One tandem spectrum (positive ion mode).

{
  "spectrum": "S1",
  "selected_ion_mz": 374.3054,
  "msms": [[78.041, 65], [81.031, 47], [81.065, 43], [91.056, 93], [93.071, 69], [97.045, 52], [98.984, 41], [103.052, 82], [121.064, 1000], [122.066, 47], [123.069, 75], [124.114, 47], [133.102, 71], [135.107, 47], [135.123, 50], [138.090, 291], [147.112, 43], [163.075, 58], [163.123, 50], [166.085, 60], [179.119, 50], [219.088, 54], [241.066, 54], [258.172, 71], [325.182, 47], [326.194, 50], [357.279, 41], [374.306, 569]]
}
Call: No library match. Candidate ion formulas, none certain: C24H40NO2+ (34% of fragment height). By mass alone: 121.064 C8H9O+. RT = 6.0 min

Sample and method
Species: Homo sapiens
Instrument: maXis
Study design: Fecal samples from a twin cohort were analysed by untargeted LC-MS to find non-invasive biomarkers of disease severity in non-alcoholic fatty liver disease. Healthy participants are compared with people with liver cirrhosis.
Material: feces
Clinical group: healthy
Extract: methanol-water (1:1)
Method: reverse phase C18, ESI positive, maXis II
Title: twin study
MassIVE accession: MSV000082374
